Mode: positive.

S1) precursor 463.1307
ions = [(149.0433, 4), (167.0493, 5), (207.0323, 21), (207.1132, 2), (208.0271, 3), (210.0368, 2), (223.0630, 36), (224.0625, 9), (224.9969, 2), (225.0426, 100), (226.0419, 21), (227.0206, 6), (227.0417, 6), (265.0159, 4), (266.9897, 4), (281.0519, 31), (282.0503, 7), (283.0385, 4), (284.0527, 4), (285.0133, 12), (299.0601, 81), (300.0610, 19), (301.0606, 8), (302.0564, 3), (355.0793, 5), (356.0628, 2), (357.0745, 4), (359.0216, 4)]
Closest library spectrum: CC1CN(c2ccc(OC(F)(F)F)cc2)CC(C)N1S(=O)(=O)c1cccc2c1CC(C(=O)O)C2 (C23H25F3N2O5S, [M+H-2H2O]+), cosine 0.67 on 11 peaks; too weak to name it. Formula: undetermined. Elutes at 389 s.

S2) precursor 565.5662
ions = [(149.0429, 3), (169.0596, 3), (176.0907, 3), (191.1798, 3), (196.9545, 2), (254.2461, 3), (279.2905, 4), (281.2893, 14), (282.1877, 3), (282.2785, 93, "C18H36NO+"), (283.2820, 33), (299.3058, 26, "C18H39N2O+"), (300.3036, 9), (300.3521, 3), (309.3221, 6), (310.1773, 3), (310.2635, 4), (310.3098, 100, "C20H40NO+"), (311.2771, 2), (311.3127, 33), (312.2595, 3), (312.3237, 5, "C20H42NO+"), (327.3396, 16), (328.3414, 10), (446.4530, 3), (563.4351, 3), (565.5721, 8)]
[M+H]+ of C36H72N2O2; probably N-[2-(hexadecanoylamino)ethyl]octadecanamide, CCCCCCCCCCCCCCCCCC(=O)NCCNC(=O)CCCCCCCCCCCCCCC or a near isomer. Confidence 0.72. Elutes at 394 s.
Ranked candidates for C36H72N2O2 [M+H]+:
  N-[2-(hexadecanoylamino)ethyl]octadecanamide, CCCCCCCCCCCCCCCCCC(=O)NCCNC(=O)CCCCCCCCCCCCCCC 0.72
  none of these 0.28

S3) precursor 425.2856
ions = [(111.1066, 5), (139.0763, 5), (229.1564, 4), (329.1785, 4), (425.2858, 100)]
Ion formula probably C19H41N2O8+. A better scan would help confirm this. Elutes at 395 s.

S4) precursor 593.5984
ions = [(282.2751, 3), (309.3258, 23, "C20H41N2+"), (310.3101, 100, "C20H40NO+"), (311.3159, 24), (327.3380, 24, "C20H43N2O+"), (328.3438, 6), (355.3763, 2), (593.6049, 4)]
[M+H]+ of C38H76N2O2; probably CCCCCCCCCCCCCCCCCC(=O)NCCNC(=O)CCCCCCCCCCCCCCCCC or a near isomer. Likely class: Fatty Acyls. Confidence 0.74. Elutes at 399 s.
Ranked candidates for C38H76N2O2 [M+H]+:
  CCCCCCCCCCCCCCCCCC(=O)NCCNC(=O)CCCCCCCCCCCCCCCCC 0.74
  none of these 0.26

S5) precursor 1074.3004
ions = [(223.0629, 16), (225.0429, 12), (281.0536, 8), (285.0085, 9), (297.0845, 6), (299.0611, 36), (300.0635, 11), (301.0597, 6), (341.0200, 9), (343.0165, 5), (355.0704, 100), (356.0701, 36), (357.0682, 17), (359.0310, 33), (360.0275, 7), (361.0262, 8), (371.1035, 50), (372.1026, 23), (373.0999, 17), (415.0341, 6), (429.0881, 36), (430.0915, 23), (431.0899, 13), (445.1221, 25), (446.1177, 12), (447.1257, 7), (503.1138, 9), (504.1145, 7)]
Reads as siloxane background ion. Confidence 0.95. Elutes at 401 s.

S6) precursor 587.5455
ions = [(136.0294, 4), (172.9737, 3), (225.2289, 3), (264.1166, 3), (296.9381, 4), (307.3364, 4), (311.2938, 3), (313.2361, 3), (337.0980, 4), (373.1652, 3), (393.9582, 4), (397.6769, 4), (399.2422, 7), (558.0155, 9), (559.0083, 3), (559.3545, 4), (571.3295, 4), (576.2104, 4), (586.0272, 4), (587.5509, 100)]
Ion formula C36H72N2NaO2+; adduct and structure open. This ion alone may not settle the call. Elutes at 403 s.

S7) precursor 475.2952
ions = [(137.0238, 2), (147.1125, 3), (175.0173, 2), (251.0460, 100), (251.0930, 2), (251.1234, 2), (252.0471, 11), (307.1087, 79, "C16H20O4P+ loss of C12H24"), (308.1107, 10), (363.1707, 70, "C20H28O4P+ loss of C8H16"), (364.1744, 16), (365.1786, 3), (419.2299, 5, "C24H36O4P+ loss of C4H8"), (472.3672, 3)]
C28H44O4P+; most likely C28H43O4P as [M+H]+. No structure assigned. Likely class: Organic phosphoric acids and derivatives. Confidence 0.90. Elutes at 405 s.
Ranked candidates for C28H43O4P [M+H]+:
  bis(2,4-ditert-butylphenyl) hydrogen phosphate, CC(C)(C)c1ccc(OP(=O)(O)Oc2ccc(C(C)(C)C)cc2C(C)(C)C)c(C(C)(C)C)c1 0.30
  bis(2,6-ditert-butylphenyl) hydrogen phosphate, CC(C)(C)c1cccc(C(C)(C)C)c1OP(=O)(O)Oc1c(C(C)(C)C)cccc1C(C)(C)C 0.07
  CC(C)(C)CC(C)(C)c1ccc(OP(=O)(O)Oc2ccc(C(C)(C)CC(C)(C)C)cc2)cc1 0.04
  bis(3,5-ditert-butylphenyl) hydrogen phosphate, CC(C)(C)c1cc(OP(=O)(O)Oc2cc(C(C)(C)C)cc(C(C)(C)C)c2)cc(C(C)(C)C)c1 0.03
  none of these 0.56

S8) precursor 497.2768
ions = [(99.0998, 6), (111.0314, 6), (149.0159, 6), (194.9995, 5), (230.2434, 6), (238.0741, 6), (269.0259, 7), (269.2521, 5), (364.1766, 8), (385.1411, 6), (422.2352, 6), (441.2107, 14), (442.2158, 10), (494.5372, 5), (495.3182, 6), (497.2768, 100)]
Ion formula C28H43NaO4P+; adduct and structure open. This ion alone may not settle the call. Elutes at 405 s.

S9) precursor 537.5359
ions = [(251.0439, 3), (253.0464, 3), (281.2913, 13, "C18H37N2+"), (282.2776, 100, "C18H36NO+"), (283.2803, 19), (299.3054, 16, "C18H39N2O+"), (307.1083, 11), (308.1149, 2), (309.1184, 2), (310.1068, 2), (363.1713, 11), (364.1819, 6), (365.1752, 5), (366.1693, 2), (419.2360, 5), (497.2693, 3), (537.5336, 3, "C34H69N2O2+ precursor")]
[M+H]+ of C34H68N2O2; a weak lead is N-[2-(hexadecanoylamino)ethyl]hexadecanamide, CCCCCCCCCCCCCCCC(=O)NCCNC(=O)CCCCCCCCCCCCCCC or something close to it. Likely class: Fatty Acyls. Confidence 0.69. Elutes at 407 s.
Ranked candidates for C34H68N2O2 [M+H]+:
  N-[2-(hexadecanoylamino)ethyl]hexadecanamide, CCCCCCCCCCCCCCCC(=O)NCCNC(=O)CCCCCCCCCCCCCCC 0.69
  none of these 0.31

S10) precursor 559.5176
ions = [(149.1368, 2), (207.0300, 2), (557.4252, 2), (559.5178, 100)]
Ion formula C34H68N2NaO2+; adduct and structure open. This ion alone may not settle the call. Elutes at 415 s.

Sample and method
Sample origin: Staphylococcus aureus
MS platform: impact
Strain: LAC
Medium: RPMI + 10% LB
Time: 1.5 h
Method: positive polarity, MS2
Project: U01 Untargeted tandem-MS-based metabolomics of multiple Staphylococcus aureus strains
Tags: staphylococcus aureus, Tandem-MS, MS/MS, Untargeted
